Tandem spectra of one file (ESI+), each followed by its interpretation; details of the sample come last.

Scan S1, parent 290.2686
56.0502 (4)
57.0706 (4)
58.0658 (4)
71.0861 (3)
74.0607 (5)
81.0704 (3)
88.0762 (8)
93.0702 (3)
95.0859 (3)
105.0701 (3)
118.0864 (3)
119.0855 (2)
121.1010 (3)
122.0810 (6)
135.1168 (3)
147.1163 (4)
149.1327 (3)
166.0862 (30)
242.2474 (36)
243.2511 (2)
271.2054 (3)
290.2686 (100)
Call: Fragment formulas: 242.2474 C15H32NO+, 88.0762 C4H10NO+. Best ion formula, uncertain: C16H36NO3+. tR 304 s.
Structure candidates for C16H36NO3 [M]+, most likely first: dodecyl-hydroxy-bis(2-hydroxyethyl)azanium, CCCCCCCCCCCC[N+](O)(CCO)CCO 32% | CCCCCCCCCCCC[N+](CO)(CO)CCO (in silico) 6% | none of these 62%

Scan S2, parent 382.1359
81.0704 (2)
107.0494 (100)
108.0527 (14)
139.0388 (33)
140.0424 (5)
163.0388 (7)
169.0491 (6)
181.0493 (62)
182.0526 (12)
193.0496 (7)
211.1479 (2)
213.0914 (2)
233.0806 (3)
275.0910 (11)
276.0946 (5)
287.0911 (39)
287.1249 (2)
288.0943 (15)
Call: C22H21O6+; most likely C22H20O6 as [M+H]+. No structure assigned. The selected precursor is its M+1 isotope peak. tR 312 s.

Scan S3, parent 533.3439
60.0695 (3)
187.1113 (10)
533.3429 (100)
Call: Best ion formula, uncertain: C29H50NaO7+. A better scan would help confirm this. tR 312 s.

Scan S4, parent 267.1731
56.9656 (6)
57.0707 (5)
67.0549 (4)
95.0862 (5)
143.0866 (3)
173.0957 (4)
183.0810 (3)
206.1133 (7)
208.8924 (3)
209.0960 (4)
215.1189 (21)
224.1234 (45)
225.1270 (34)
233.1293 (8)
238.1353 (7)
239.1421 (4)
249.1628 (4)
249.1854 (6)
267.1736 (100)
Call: Mass differences fit C3H6 to 225.1270. Fragments with one fitting formula: 95.0862 C7H11+. No confident formula. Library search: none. tR 315 s.

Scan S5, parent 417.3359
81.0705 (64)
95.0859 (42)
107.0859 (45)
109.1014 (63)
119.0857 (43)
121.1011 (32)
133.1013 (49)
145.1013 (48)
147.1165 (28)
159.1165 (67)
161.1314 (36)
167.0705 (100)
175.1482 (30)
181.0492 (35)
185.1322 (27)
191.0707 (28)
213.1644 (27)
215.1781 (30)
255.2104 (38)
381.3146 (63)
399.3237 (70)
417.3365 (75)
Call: Mass differences fit 2 H2O to 381.3146. Assigned ions: 167.0705 C9H11O3+, 159.1165 C12H15+. C27H45O3+; most likely C27H44O3 as [M+H]+. No structure assigned. tR 318 s.
Structure candidates for C27H44O3 [M+H]+, most likely first: Secalciferol, C=C1CCC(O)CC1=CC=C1CCCC2(C)C1CCC2C(C)CCC(O)C(C)(C)O 10% | CC(C=O)CCC(O)C(C)C1CCC2C3CC=C4CC(O)CCC4(C)C3CCC12C 8% | none of these 82%

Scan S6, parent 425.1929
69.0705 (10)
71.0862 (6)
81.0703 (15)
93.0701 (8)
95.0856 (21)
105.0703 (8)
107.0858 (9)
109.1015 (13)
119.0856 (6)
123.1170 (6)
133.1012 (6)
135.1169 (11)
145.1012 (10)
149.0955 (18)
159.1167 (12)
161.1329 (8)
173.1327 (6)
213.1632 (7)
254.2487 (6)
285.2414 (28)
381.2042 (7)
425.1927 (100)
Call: Mass differences fit CO2 to 381.2042. Fragments with one fitting formula: 159.1167 C12H15+, 145.1012 C11H13+, 135.1169 C10H15+, 109.1015 C8H13+, 107.0858 C8H11+, 95.0856 C7H11+, 81.0703 C6H9+, 69.0705 C5H9+. No confident formula. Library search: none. tR 333 s.

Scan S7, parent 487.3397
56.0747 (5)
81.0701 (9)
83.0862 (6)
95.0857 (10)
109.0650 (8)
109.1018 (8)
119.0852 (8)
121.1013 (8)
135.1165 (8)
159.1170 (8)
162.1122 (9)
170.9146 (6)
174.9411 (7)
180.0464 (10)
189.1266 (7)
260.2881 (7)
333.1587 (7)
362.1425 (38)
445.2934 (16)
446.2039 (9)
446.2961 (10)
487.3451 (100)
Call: Mass differences fit C3H6 to 445.2934. Fragments with one fitting formula: 162.1122 C7H16NO3+, 159.1170 C12H15+, 121.1013 C9H13+, 119.0852 C9H11+, 109.1018 C8H13+, 109.0650 C7H9O+, 95.0857 C7H11+, 81.0701 C6H9+. No confident formula. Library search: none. tR 334 s.

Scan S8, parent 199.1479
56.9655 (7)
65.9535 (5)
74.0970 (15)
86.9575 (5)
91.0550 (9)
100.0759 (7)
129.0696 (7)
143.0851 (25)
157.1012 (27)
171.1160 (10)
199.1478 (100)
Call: Mass differences fit C2H4 to 171.1160, C3H6 to 157.1012, C4H8 to 143.0851. Composition C15H19+; not identified further. A better scan would help confirm this. tR 334 s.

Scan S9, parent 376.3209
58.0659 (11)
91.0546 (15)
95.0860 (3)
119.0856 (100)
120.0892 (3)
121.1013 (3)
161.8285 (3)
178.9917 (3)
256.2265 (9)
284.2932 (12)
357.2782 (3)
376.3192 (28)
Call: Fragment formulas: 119.0856 C9H11+, 91.0546 C7H7+. C24H42NO2+; most likely C24H42NO2 as [M]+. No structure assigned. tR 341 s.
Structure candidates for C24H42NO2 [M]+, most likely first: CCc1ccc(C[N+](C)(C)CCCCCCCCCCCCC(=O)O)cc1 (in silico) 13% | none of these 87%

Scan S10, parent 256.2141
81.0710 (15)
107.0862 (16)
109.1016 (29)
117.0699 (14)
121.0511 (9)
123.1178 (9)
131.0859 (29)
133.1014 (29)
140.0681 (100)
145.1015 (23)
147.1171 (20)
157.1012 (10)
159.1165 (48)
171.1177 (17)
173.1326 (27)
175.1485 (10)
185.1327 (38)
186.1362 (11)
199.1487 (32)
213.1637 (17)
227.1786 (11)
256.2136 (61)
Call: Best ion formula, uncertain: C19H27+. The selected precursor is its M+1 isotope peak. tR 342 s.

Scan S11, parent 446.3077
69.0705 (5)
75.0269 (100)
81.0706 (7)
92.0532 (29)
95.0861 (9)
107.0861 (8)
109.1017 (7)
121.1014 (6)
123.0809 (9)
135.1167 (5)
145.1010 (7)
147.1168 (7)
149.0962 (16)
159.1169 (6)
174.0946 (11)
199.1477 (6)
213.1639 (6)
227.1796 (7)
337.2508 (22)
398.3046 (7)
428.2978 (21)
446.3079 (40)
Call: Mass differences fit H2O to 428.2978. Fragment formulas: 428.2978 C27H42NOS+, 174.0946 C8H16NOS+, 149.0962 C10H13O+, 95.0861 C7H11+, 92.0532 C3H10NS+, 75.0269 C3H7S+. Best ion formula, uncertain: C27H44NO2S+. tR 349 s.
Structure candidates, most likely first: CSCCNC(=O)CCC(C)C1CCC2C3C(O)C(O)C4CC(O)CCC4(C)C3CCC12C as [M+H-2H2O]+ 17% | CSCCNC(=O)CCC(C)C1CCC2C3C(O)CC4CC(=O)CCC4(C)C3CCC12C as [M+H-H2O]+ (in silico) 6% | none of these 77%

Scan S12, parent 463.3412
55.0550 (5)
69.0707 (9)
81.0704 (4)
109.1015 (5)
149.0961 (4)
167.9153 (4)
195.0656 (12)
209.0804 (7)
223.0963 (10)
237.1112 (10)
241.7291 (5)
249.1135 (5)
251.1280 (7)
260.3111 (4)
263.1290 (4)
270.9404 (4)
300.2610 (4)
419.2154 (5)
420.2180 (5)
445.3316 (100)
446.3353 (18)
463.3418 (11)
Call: Mass differences fit H2O to 445.3316. Fragment formulas: 445.3316 C28H45O4+, 195.0656 C10H11O4+. Best ion formula, uncertain: C28H47O5+. tR 351 s.

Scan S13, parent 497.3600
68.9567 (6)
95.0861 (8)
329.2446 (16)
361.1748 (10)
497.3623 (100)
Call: Fragment formulas: 329.2446 C20H34NaO2+, 95.0861 C7H11+. Best ion formula, uncertain: C30H50NaO4+. tR 353 s.

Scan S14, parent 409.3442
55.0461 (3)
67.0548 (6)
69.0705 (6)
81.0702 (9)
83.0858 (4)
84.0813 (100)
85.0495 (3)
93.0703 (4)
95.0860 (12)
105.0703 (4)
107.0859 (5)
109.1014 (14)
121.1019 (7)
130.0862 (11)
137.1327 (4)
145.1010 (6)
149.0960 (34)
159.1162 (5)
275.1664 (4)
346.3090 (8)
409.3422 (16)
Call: A weak lead: FA 18:2 amide of lysine, C24H44N2O3, [M+H]+. tR 355 s.

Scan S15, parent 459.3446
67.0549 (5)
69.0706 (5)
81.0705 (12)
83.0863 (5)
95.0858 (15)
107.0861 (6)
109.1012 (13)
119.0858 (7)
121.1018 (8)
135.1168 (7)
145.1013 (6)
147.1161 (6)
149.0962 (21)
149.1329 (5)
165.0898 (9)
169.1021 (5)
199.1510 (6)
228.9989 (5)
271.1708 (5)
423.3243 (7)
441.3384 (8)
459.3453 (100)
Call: Mass differences fit 2 H2O to 423.3243. Peaks explained: 149.0962 C10H13O+, 121.1018 C9H13+, 119.0858 C9H11+, 109.1012 C8H13+, 95.0858 C7H11+, 81.0705 C6H9+. Best ion formula, uncertain: C29H47O4+. tR 360 s.

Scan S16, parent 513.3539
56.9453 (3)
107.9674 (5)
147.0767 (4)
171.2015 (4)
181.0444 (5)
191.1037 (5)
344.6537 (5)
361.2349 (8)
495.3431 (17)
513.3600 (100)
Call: Mass differences fit H2O to 495.3431. Fragments with one fitting formula: 147.0767 C5H11N2O3+. Tentative formulas, best first: C28H45N6O3+ (score 0.19, explains 52%). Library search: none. tR 364 s.

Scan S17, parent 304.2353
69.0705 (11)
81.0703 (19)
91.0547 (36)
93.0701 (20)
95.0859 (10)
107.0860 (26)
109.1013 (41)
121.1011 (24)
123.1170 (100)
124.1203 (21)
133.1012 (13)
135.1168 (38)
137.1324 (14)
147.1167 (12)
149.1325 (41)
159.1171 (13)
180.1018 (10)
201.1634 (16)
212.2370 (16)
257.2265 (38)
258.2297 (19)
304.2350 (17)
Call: Mass differences fit CH2O2 to 258.2297. Fragments with one fitting formula: 149.1325 C11H17+, 135.1168 C10H15+, 123.1170 C9H15+, 121.1011 C9H13+, 109.1013 C8H13+, 107.0860 C8H11+, 93.0701 C7H9+, 91.0547 C7H7+. Often a marker: 91.0547 (benzyl or tropylium); isomers are possible. No confident formula. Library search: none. tR 377 s.

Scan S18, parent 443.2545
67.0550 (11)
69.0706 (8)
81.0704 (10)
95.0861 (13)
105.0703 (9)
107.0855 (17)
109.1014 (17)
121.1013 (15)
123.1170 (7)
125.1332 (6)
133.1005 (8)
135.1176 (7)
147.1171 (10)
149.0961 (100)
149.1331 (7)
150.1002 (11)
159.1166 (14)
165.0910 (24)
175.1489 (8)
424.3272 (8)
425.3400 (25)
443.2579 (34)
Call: Fragments with one fitting formula: 159.1166 C12H15+, 149.0961 C10H13O+, 147.1171 C11H15+, 121.1013 C9H13+, 109.1014 C8H13+, 107.0855 C8H11+, 95.0861 C7H11+, 81.0704 C6H9+. Tentative formulas, best first: C25H35N2O5+ (score 0.13, explains 74%). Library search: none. tR 384 s.

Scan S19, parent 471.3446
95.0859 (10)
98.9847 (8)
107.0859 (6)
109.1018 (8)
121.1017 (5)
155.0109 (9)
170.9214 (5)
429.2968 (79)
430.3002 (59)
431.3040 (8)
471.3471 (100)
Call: Fragments with one fitting formula: 121.1017 C9H13+, 109.1018 C8H13+, 107.0859 C8H11+, 95.0859 C7H11+. No confident formula. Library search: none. tR 402 s.

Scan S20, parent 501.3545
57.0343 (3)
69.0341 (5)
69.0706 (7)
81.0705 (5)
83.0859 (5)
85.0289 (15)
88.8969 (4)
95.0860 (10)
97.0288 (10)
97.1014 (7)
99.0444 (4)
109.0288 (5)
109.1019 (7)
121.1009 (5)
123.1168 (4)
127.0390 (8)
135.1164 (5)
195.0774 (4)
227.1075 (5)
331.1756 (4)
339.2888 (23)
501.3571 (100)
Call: Fragments with one fitting formula: 127.0390 C6H7O3+, 109.1019 C8H13+, 97.1014 C7H13+, 97.0288 C5H5O2+, 95.0860 C7H11+, 85.0289 C4H5O2+, 83.0859 C6H11+, 69.0341 C4H5O+. Tentative formulas, best first: C29H50NaO5+ (score 0.09, explains 79%). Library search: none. tR 404 s.

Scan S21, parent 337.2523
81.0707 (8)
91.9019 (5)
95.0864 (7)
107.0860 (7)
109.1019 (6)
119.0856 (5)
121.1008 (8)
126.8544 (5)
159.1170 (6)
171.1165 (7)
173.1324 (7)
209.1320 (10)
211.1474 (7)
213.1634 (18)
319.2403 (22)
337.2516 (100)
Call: Fragment formulas: 213.1634 C16H21+, 209.1320 C16H17+. Best ion formula, uncertain: C24H33O+. Possibly formed in the source. tR 410 s.

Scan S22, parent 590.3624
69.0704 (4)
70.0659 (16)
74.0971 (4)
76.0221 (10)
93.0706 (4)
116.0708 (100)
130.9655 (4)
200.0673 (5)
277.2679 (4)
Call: Assigned ions: 200.0673 C7H10N3O4+, 116.0708 C5H10NO2+, 76.0221 C2H6NS+, 70.0659 C4H8N+. Best ion formula, uncertain: C32H52N3O5S+. tR 424 s.

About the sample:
Sample origin: Rattus norvegicus
Acquired on: Q Exactive
Method: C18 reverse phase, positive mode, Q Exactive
Strain: Sprague Dawley
Time: time point 2
Latitude and longitude as deposited: 42.06 N, 87.67 W
Extract: methanol-water methanol-water (1:1)
Treatment: control diet
Material: feces
Project: ONR Primary - Stool and Plasma
Tags: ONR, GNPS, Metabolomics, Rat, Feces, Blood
